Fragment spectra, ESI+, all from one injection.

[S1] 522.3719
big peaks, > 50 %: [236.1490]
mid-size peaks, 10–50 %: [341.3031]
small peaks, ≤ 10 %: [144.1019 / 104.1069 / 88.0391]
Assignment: Fragments with one fitting formula: 144.1019 C7H14NO2+, 104.1069 C5H14NO+, 88.0391 C3H6NO2+. Elutes at 808 s.

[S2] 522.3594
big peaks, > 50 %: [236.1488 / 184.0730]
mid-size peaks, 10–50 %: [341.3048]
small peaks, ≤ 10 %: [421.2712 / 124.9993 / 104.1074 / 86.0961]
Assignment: Fragments with one fitting formula: 104.1074 C5H14NO+, 86.0961 C5H12N+. Elutes at 819 s.

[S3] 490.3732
big peaks, > 50 %: [104.1067 [C5H14NO+]]
mid-size peaks, 10–50 %: [490.3722 [C26H52NO7+ (precursor)] / 132.1013 [C6H14NO2+]]
small peaks, ≤ 10 %: [73.0278]
Assignment: Likely LDGCC 16:0, CCCCCCCCCCCCCCCC(=O)OCC(O)COC(OCC[N+](C)(C)C)C(=O)[O-] or a close isomer (C26H51NO7, [M+H]+). Elutes at 851 s.
Ranked candidates for C26H51NO7 [M+H]+: LDGCC 16:0, CCCCCCCCCCCCCCCC(=O)OCC(O)COC(OCC[N+](C)(C)C)C(=O)[O-]: 84% | something else: 16%

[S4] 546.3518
big peaks, > 50 %: [104.1068 [C5H14NO+]]
mid-size peaks, 10–50 %: [546.3512 [C26H54NNaO7P+ (precursor)] / 341.3053 [C21H41O3+] / 184.0730 / 86.0962 [C5H12N+]]
small peaks, ≤ 10 %: [487.2796 [C23H45NaO7P+ (loss of C3H9N)] / 118.0859 [C5H12NO2+] / 71.0736]
Assignment: Likely the lipid LPC 18:0 (C26H54NO7P, [M+Na]+). Elutes at 862 s.

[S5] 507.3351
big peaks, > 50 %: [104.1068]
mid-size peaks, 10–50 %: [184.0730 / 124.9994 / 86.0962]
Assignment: Fragments with one fitting formula: 104.1068 C5H14NO+, 86.0962 C5H12N+. Commonly read as 104.1068 (choline), though other structures fit. Elutes at 877 s.

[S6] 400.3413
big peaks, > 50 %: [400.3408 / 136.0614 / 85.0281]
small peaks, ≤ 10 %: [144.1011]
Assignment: Ion formula C23H46NO4+; adduct and structure open. Elutes at 878 s.

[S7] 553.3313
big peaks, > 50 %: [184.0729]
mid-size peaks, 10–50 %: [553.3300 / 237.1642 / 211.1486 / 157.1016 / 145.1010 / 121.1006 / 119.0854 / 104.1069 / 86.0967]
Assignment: Fragments with one fitting formula: 157.1016 C12H13+, 145.1010 C11H13+, 121.1006 C9H13+, 119.0854 C9H11+, 104.1069 C5H14NO+, 86.0967 C5H12N+. Commonly read as 104.1069 (choline), though other structures fit. Elutes at 921 s.

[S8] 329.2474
big peaks, > 50 %: [329.2467 [C22H33O2+ (precursor)]]
mid-size peaks, 10–50 %: [327.2277 / 161.1323 [C12H17+] / 145.1008 [C11H13+] / 133.1010 [C10H13+] / 119.0854 [C9H11+] / 105.0698 [C8H9+] / 93.0700 [C7H9+] / 79.0541 [C6H7+]]
small peaks, ≤ 10 %: [175.1486 [C13H19+]]
Assignment: A weak lead: FA 22:6, C22H32O2, [M+H]+. Elutes at 941 s.

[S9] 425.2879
big peaks, > 50 %: [425.2868 [C24H41O6+ (precursor)]]
mid-size peaks, 10–50 %: [85.0283 [C4H5O2+]]
small peaks, ≤ 10 %: [107.0857 [C8H11+] / 95.0857 [C7H11+]]
Assignment: Best ion formula, uncertain: C24H41O6+. Elutes at 954 s.
Ranked candidates for C24H40O6 [M+H]+: CC1CCC2C1CCC1C3CCC(OC4OC(CO)C(O)C(O)C4O)CC3CCC21: 11% | something else: 89%

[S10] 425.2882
big peaks, > 50 %: [425.2867 [C22H42NaO6+ (precursor)]]
mid-size peaks, 10–50 %: [85.0286 [C4H5O2+]]
small peaks, ≤ 10 %: [157.1011 [C12H13+]]
Assignment: Best ion formula, uncertain: C22H42NaO6+. This ion alone may not settle the call. Elutes at 955 s.

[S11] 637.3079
big peaks, > 50 %: [637.3041 [C33H51O8P2+ (precursor)] / 337.0236]
mid-size peaks, 10–50 %: [581.2413 [C29H43O8P2+ (loss of C4H8)] / 525.1783 [C25H35O8P2+] / 393.0865 [C15H23O8P2+] / 239.0463 [C11H12O4P+] / 184.0731 / 147.1165 [C11H15+]]
small peaks, ≤ 10 %: [163.0154 [C5H8O4P+] / 83.0492 [C5H7O+]]
Assignment: [M+H]+ of C33H50O8P2; best candidate, uncertain: CC(C)(C)c1ccc(OP2(=O)OCC3(CO2)COP(=O)(Oc2ccc(C(C)(C)C)cc2C(C)(C)C)OC3)c(C(C)(C)C)c1. Elutes at 992 s.
Ranked candidates for C33H50O8P2 [M+H]+: CC(C)(C)c1ccc(OP2(=O)OCC3(CO2)COP(=O)(Oc2ccc(C(C)(C)C)cc2C(C)(C)C)OC3)c(C(C)(C)C)c1: 62% | something else: 38%

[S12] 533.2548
big peaks, > 50 %: [533.2535 [C33H33N4O3+ (precursor)] / 515.2453 [C33H31N4O2+ (loss of H2O)]]
mid-size peaks, 10–50 %: [500.2202 [C32H28N4O2+•]]
small peaks, ≤ 10 %: [390.2716]
Assignment: C33H33N4O3+; most likely C33H32N4O3 as [M+H]+. No structure assigned. A better scan would help confirm this. Elutes at 1014 s.

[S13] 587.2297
big peaks, > 50 %: [587.2272 [C35H31N4O5+ (precursor)]]
mid-size peaks, 10–50 %: [511.2134 [C33H27N4O2+ (loss of C2H4O3)] / 483.2187 [C32H27N4O+]]
small peaks, ≤ 10 %: [567.4176 / 543.2397 [C34H31N4O3+ (loss of CO2)] / 527.2074 [C33H27N4O3+ (loss of C2H4O2)] / 455.2225 / 147.0798 [C10H11O+] / 135.1166 [C10H15+] / 121.1008 [C9H13+]]
Assignment: Best ion formula, uncertain: C35H31N4O5+. A better scan would help confirm this. Elutes at 1017 s.
Ranked candidates for C35H30N4O5 [M+H]+: C=CC1=C(C)c2cc3[nH]c(c(C=CC(=O)O)c3C)c3c4nc(cc5[nH]c(cc1n2)c(C)c5C=C)C(C)=C4C(=O)C3C(=O)OC: 20% | something else: 80%

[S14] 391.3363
big peaks, > 50 %: [391.3348 [C29H43+ (precursor)] / 157.1011 [C12H13+]]
mid-size peaks, 10–50 %: [389.3192 / 159.1165 [C12H15+]]
small peaks, ≤ 10 %: [197.1317 [C15H17+] / 123.1170 [C9H15+] / 109.1010 [C8H13+] / 105.0707 / 95.0851 [C7H11+] / 81.0693 [C6H9+]]
Assignment: Best ion formula, uncertain: C29H43+. This ion alone may not settle the call. Elutes at 1066 s.

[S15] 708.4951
big peaks, > 50 %: [184.0730]
mid-size peaks, 10–50 %: [708.4943 [C40H71NO7P+ (precursor)] / 104.1071 [C5H14NO+]]
small peaks, ≤ 10 %: [124.9998 [C2H6O4P+]]
Assignment: A weak lead: LPC 32:6, C40H70NO7P, [M+H]+. Elutes at 1078 s.

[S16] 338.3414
big peaks, > 50 %: [338.3406 [C22H44NO+ (precursor)]]
mid-size peaks, 10–50 %: [321.3142 [C22H41O+ (loss of NH3)] / 97.1009 [C7H13+] / 83.0853 [C6H11+]]
small peaks, ≤ 10 %: [303.3040 [C22H39+ (loss of H2O + NH3)] / 100.0755 [C5H10NO+] / 95.0853 [C7H11+] / 93.0696 [C7H9+] / 81.0697 [C6H9+] / 69.0696 [C5H9+]]
Assignment: C22H44NO+; most likely C22H43NO as [M+H]+. No structure assigned. Elutes at 1138 s.

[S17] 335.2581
big peaks, > 50 %: [321.3151 / 97.1013 [C7H13+] / 83.0854 [C6H11+]]
mid-size peaks, 10–50 %: [135.1163 [C10H15+] / 121.1008 [C9H13+] / 111.1166 [C8H15+] / 107.0856 [C8H11+] / 95.0855 [C7H11+] / 81.0697 [C6H9+] / 69.0696 [C5H9+]]
Assignment: Ion formula C21H35O3+; adduct and structure open. A better scan would help confirm this. Elutes at 1141 s.
Ranked candidates for C21H34O3 [M+H]+: 3-[(Z)-hexadec-7-enyl]-4-methylfuran-2,5-dione, CCCCCCCCC=CCCCCCCC1=C(C)C(=O)OC1=O: 6% | CCCC(C)CC(C)CC(C)C=C(C)c1oc(=O)c(C)c(O)c1C: 5% | something else: 89%

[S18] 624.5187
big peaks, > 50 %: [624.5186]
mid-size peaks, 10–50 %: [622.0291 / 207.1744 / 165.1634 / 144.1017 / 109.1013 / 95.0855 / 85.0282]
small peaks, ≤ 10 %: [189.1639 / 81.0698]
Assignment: Ranked ion formulas (unconfirmed): C37H70NO6+ (score 0.72, explains 88%). Assuming C37H70NO6+: assigned ions: 207.1744 C14H23O+, 189.1639 C14H21+, 165.1634 C12H21+, 109.1013 C8H13+, 95.0855 C7H11+, 85.0282 C4H5O2+, 81.0698 C6H9+. Elutes at 1224 s.

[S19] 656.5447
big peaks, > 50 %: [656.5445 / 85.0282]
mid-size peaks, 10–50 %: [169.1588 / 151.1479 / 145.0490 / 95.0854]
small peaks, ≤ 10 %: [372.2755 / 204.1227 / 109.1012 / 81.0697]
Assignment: Fragments with one fitting formula: 169.1588 C11H21O+, 151.1479 C11H19+, 109.1012 C8H13+, 95.0854 C7H11+, 85.0282 C4H5O2+, 81.0697 C6H9+. Elutes at 1230 s.

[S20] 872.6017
big peaks, > 50 %: [872.6018 [C54H82NO8+ (precursor)] / 104.1067 [C5H14NO+]]
mid-size peaks, 10–50 %: [132.1015 [C6H14NO2+]]
small peaks, ≤ 10 %: [544.3647 [C32H50NO6+] / 178.1067 [C7H16NO4+] / 105.1099 / 86.0960]
Assignment: Best ion formula, uncertain: C54H82NO8+. Elutes at 1240 s.

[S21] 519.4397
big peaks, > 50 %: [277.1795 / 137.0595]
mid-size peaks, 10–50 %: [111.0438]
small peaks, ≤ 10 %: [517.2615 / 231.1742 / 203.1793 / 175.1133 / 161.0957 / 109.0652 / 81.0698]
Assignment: Ranked ion formulas (unconfirmed): C33H59O4+ (score 0.87, explains 85%). Top candidate: [M+H]+ of C33H58O4. Assuming C33H59O4+: peaks explained: 277.1795 C17H25O3+, 231.1742 C16H23O+, 137.0595 C8H9O2+, 111.0438 C6H7O2+. Elutes at 1259 s.

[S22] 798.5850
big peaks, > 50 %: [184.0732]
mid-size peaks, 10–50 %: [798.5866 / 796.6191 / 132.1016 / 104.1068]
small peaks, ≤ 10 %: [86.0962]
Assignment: Fragments with one fitting formula: 104.1068 C5H14NO+, 86.0962 C5H12N+. Commonly read as 104.1068 (choline), though other structures fit. Elutes at 1260 s.

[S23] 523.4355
big peaks, > 50 %: [249.1484 [C15H21O3+] / 137.0594 [C8H9O2+]]
mid-size peaks, 10–50 %: [491.4082 [C31H55O4+ (loss of CH4O)] / 111.0439 [C6H7O2+]]
small peaks, ≤ 10 %: [277.1799 [C17H25O3+] / 213.1272 [C15H17O+] / 203.1440 / 175.1479 [C13H19+] / 151.0751 / 107.0853 [C8H11+]]
Assignment: Best ion formula, uncertain: C32H59O5+. This ion alone may not settle the call. Elutes at 1270 s.

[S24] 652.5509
big peaks, > 50 %: [652.5500 [C39H74NO6+ (precursor)]]
mid-size peaks, 10–50 %: [207.1740 [C14H23O+] / 165.1635 [C12H21+] / 109.1010 [C8H13+] / 95.0853 [C7H11+] / 85.0282 [C4H5O2+]]
small peaks, ≤ 10 %: [189.1638 [C14H21+] / 144.1016 [C7H14NO2+] / 123.1165 [C9H15+] / 81.0697 [C6H9+]]
Assignment: C39H74NO6+; most likely C39H74NO6 as [M]+. No structure assigned. A better scan would help confirm this. Elutes at 1272 s.

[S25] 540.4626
big peaks, > 50 %: [249.1480 [C15H21O3+] / 137.0594 [C8H9O2+]]
mid-size peaks, 10–50 %: [491.4086 [C31H55O4+ (loss of CH7NO)] / 203.1429 [C14H19O+] / 111.0434 [C6H7O2+]]
small peaks, ≤ 10 %: [277.1811 / 221.1528 [C14H21O2+] / 149.0957 [C10H13O+] / 107.0855 [C8H11+] / 81.0699]
Assignment: C32H62NO5+; most likely C32H58O5 as [M+NH4]+. No structure assigned. Elutes at 1272 s.

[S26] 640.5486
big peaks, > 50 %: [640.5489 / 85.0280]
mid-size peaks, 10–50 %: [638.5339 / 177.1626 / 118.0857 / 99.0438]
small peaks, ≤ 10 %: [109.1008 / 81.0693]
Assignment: Ranked ion formulas (unconfirmed): C38H74NO6+ (score 0.78, explains 100%). Assuming C38H74NO6+: fragments: 177.1626 C13H21+, 109.1008 C8H13+, 99.0438 C5H7O2+, 85.0280 C4H5O2+, 81.0693 C6H9+. Elutes at 1279 s.

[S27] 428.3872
big peaks, > 50 %: [428.3881 [C29H50NO+ (precursor)]]
mid-size peaks, 10–50 %: [81.0696 [C6H9+]]
small peaks, ≤ 10 %: [167.1425 [C11H19O+] / 149.1330 [C11H17+] / 133.1004 [C10H13+] / 105.0701 [C8H9+] / 95.0854 [C7H11+]]
Assignment: Ion formula C29H50NO+; adduct and structure open. A better scan would help confirm this. Elutes at 1282 s.

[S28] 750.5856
big peaks, > 50 %: [750.5859 [C44H80NO8+ (precursor)] / 104.1068 [C5H14NO+]]
mid-size peaks, 10–50 %: [132.1016 [C6H14NO2+]]
small peaks, ≤ 10 %: [748.5713 / 361.2727 [C23H37O3+] / 184.0733 / 178.1071 [C7H16NO4+] / 105.1102 / 86.0962]
Assignment: C44H80NO8+; most likely C44H79NO8 as [M+H]+. No structure assigned. Elutes at 1298 s.

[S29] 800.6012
big peaks, > 50 %: [800.6040 [C48H82NO8+ (precursor)] / 104.1067 [C5H14NO+]]
mid-size peaks, 10–50 %: [132.1015 [C6H14NO2+]]
small peaks, ≤ 10 %: [544.3631 / 472.3631 [C26H50NO6+] / 184.0732 / 178.1069 [C7H16NO4+] / 133.1046 / 105.1100 / 86.0961 [C5H12N+]]
Assignment: Best ion formula, uncertain: C48H82NO8+. Elutes at 1306 s.

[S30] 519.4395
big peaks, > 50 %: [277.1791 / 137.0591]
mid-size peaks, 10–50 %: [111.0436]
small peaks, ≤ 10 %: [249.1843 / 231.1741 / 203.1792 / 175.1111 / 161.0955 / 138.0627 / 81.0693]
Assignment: Ranked ion formulas (unconfirmed): C33H59O4+ (score 0.87, explains 94%). Top candidate: [M+H]+ of C33H58O4. Assuming C33H59O4+: peaks explained: 277.1791 C17H25O3+, 249.1843 C16H25O2+, 231.1741 C16H23O+, 203.1792 C15H23+, 161.0955 C11H13O+, 137.0591 C8H9O2+, 111.0436 C6H7O2+, 81.0693 C6H9+. Elutes at 1326 s.

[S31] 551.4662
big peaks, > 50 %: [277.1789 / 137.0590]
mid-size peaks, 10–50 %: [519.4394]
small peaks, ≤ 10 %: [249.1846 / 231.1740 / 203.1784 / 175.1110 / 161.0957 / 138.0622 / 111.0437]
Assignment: Losses from the precursor: CH4O to 519.4394. Ranked ion formulas (unconfirmed): C34H63O5+ (score 0.84, explains 95%). Assuming C34H63O5+: fragments: 519.4394 C33H59O4+, 277.1789 C17H25O3+, 249.1846 C16H25O2+, 231.1740 C16H23O+, 203.1784 C15H23+, 137.0590 C8H9O2+, 111.0437 C6H7O2+. Elutes at 1326 s.

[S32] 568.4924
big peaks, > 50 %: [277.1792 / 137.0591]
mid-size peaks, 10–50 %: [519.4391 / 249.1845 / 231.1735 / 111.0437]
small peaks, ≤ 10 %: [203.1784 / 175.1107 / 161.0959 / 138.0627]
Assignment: Ranked ion formulas (unconfirmed): C34H66NO5+ (score 0.89, explains 95%). Assuming C34H66NO5+: fragment formulas: 519.4391 C33H59O4+, 277.1792 C17H25O3+, 249.1845 C16H25O2+, 231.1735 C16H23O+, 203.1784 C15H23+, 175.1107 C12H15O+, 161.0959 C11H13O+, 137.0591 C8H9O2+, 111.0437 C6H7O2+. Elutes at 1327 s.

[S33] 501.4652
big peaks, > 50 %: [501.4650 [C34H61O2+ (precursor)] / 259.2049 [C18H27O+]]
mid-size peaks, 10–50 %: [277.2150 [C18H29O2+] / 241.1938 [C18H25+] / 175.1473 [C13H19+] / 147.1161 [C11H15+] / 133.1006 [C10H13+] / 119.0850 [C9H11+] / 105.0692 [C8H9+] / 93.0694 [C7H9+]]
Assignment: Best ion formula, uncertain: C34H61O2+. Elutes at 1366 s.

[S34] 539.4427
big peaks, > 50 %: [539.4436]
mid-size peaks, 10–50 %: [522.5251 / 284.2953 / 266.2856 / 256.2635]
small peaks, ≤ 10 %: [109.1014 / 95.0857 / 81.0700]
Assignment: Fragments with one fitting formula: 109.1014 C8H13+, 95.0857 C7H11+, 81.0700 C6H9+. Elutes at 1377 s.

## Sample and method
Species: Orbicella faveolata
Mass spectrometer: impact II
Preparation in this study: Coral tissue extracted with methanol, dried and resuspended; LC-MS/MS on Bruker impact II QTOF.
Setting: ECA
Material: coral tissue extract
Time: Fall
Health: healthy (SCTLD absent)
Title: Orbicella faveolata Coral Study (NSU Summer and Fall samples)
